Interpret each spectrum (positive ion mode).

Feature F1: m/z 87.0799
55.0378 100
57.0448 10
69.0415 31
Best ion formula, uncertain: C5H11O+. Much of the strong signal is not assigned to this ion. Eluted at 822 s.

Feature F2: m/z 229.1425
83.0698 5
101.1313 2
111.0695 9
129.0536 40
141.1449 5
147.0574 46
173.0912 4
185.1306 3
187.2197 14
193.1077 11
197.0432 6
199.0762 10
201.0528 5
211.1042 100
Best ion formula, uncertain: C12H21O4+. A better scan would help confirm this. Much of the strong signal is not assigned to this ion. Eluted at 831 s.

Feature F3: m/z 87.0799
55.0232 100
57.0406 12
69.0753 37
Composition C5H11O+; not identified further. A better scan would help confirm this. Much of the strong signal is not assigned to this ion. Eluted at 830 s.

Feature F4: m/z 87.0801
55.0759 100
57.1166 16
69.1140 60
Composition C5H11O+; not identified further. A better scan would help confirm this. Much of the strong signal is not assigned to this ion. Eluted at 849 s.

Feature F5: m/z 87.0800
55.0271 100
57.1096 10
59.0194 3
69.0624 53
Best ion formula, uncertain: C5H11O+. Much of the strong signal is not assigned to this ion. Eluted at 840 s.

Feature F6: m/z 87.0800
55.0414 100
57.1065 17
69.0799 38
Best ion formula, uncertain: C5H11O+. Much of the strong signal is not assigned to this ion. Eluted at 836 s.

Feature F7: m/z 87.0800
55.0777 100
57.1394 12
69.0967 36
Composition C5H11O+; not identified further. A better scan would help confirm this. Much of the strong signal is not assigned to this ion. Eluted at 828 s.

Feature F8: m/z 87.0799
55.0547 100 C4H7+ (loss of CH4O)
57.0769 13
69.0712 34 C5H9+ (loss of H2O)
Ion C5H11O+, likely [M+H]+ of C5H10O; structure open. Eluted at 833 s.
Ranked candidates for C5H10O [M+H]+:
- Isovaleraldehyde, CC(C)CC=O: 0.17
- 2-methylbutanal, CCC(C)C=O: 0.09
- 2-methyl-3-buten-2-ol, C=CC(C)(C)O: 0.06
- 2-penten-1-ol, CCC=CCO: 0.04
- not listed: 0.64

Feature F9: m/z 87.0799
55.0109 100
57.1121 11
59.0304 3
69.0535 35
Composition C5H11O+; not identified further. A better scan would help confirm this. Much of the strong signal is not assigned to this ion. Eluted at 831 s.

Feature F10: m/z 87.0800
55.0530 100 C4H7+ (loss of CH4O)
57.1394 17
59.0842 3
69.0906 59
Ion C5H11O+, likely [M+H]+ of C5H10O; structure open. A better scan would help confirm this. Eluted at 843 s.
Ranked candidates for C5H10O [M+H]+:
- Isovaleraldehyde, CC(C)CC=O: 0.26
- 2-methylbutanal, CCC(C)C=O: 0.04
- 3-Pentanone, CCC(=O)CC: 0.03
- not listed: 0.67

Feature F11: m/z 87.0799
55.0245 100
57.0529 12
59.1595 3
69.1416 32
Composition C5H11O+; not identified further. A better scan would help confirm this. Much of the strong signal is not assigned to this ion. Eluted at 820 s.

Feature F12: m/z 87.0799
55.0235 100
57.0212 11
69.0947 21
Best ion formula, uncertain: C5H11O+. A better scan would help confirm this. Much of the strong signal is not assigned to this ion. Eluted at 814 s.

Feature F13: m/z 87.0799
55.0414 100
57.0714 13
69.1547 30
Best ion formula, uncertain: C5H11O+. A better scan would help confirm this. Much of the strong signal is not assigned to this ion. Eluted at 819 s.

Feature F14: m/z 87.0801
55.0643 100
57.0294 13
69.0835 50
Best ion formula, uncertain: C5H11O+. A better scan would help confirm this. Much of the strong signal is not assigned to this ion. Eluted at 848 s.

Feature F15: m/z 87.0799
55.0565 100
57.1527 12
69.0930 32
Best ion formula, uncertain: C5H11O+. A better scan would help confirm this. Much of the strong signal is not assigned to this ion. Eluted at 823 s.

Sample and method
MS platform: LTQ Orbitrap Velos (Thermo Scientific)
Study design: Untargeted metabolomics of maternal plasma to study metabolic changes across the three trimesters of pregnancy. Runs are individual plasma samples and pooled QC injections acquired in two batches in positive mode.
This injection: run type: pooled QC
Project: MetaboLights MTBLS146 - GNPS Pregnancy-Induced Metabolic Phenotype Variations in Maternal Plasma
